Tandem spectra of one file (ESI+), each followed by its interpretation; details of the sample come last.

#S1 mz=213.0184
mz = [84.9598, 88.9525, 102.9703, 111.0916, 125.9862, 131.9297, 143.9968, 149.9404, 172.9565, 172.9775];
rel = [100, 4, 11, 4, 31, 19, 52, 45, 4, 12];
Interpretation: Likely inorganic or metal-containing ion. RT = 0.1 min

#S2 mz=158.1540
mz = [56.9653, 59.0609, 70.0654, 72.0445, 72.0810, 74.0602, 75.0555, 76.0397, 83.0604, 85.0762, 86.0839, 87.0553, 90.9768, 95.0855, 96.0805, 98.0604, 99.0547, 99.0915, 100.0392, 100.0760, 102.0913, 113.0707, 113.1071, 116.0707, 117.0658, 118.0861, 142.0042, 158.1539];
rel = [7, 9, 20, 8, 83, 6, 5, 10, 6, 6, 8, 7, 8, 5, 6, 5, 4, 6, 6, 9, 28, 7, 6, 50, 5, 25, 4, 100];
assignment = ["", "", "C4H8N+ (C5H12O lost)", "C3H6NO+ (C6H14 lost)", "C4H10N+ (C5H10O lost)", "C3H8NO+ (C6H12 lost)", "", "", "", "", "", "", "", "C7H11+ (C2H9NO lost)", "C6H10N+ (C3H10O lost)", "", "", "", "", "C5H10NO+ (C4H10 lost)", "C5H12NO+ (C4H8 lost)", "", "", "", "", "", "", "precursor"]
Interpretation: C9H20NO+; most likely C9H19NO as [M+H]+. No structure assigned. RT = 0.1 min

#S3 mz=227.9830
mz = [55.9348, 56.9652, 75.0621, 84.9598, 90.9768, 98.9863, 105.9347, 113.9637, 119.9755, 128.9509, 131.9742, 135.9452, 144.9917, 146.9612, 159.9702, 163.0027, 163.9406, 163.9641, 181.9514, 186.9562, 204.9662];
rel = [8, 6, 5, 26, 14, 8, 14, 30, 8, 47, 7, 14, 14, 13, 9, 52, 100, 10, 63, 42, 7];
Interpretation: Likely inorganic or metal-containing ion. RT = 0.1 min

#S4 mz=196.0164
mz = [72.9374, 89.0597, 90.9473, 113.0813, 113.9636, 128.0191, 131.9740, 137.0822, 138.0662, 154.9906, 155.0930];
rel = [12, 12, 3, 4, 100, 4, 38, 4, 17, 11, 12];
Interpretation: Probably not a sample metabolite as such: iron adduct ion, FeC6H10N3O+. RT = 0.1 min

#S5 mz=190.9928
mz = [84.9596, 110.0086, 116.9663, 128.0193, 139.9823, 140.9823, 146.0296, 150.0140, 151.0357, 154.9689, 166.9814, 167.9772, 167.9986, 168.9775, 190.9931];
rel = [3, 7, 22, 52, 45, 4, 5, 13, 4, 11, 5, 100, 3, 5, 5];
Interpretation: Likely inorganic or metal-containing ion. RT = 0.2 min

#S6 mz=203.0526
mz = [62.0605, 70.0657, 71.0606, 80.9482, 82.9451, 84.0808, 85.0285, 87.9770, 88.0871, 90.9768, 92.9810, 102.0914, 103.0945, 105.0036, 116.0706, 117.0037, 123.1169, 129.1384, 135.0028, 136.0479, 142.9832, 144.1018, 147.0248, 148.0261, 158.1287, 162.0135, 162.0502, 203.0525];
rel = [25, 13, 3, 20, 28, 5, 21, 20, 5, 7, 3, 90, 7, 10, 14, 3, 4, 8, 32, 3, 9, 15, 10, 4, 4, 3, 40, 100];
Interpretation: Formula: undetermined. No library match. RT = 0.3 min

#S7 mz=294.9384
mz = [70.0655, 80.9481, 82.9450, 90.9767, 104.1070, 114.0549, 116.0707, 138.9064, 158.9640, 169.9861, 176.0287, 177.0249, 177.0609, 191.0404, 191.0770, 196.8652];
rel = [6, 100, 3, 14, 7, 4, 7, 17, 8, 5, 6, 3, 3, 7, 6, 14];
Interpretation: Fragments with one fitting formula: 70.0655 C4H8N+. Formula: undetermined. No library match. RT = 0.3 min

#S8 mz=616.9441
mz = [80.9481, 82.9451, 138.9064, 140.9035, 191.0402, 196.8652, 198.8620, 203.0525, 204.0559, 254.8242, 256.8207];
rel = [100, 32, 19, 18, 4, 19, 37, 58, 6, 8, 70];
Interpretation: Likely inorganic or metal-containing ion. RT = 0.3 min

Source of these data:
Organism: Rattus norvegicus
Acquired on: Q Exactive
Preparation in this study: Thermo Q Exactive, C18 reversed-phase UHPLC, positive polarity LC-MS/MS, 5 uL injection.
This injection: material: plasma; method: C18 RP-UHPLC, Q Exactive, positive mode
Keywords: Urine, Plasma, metabolomics
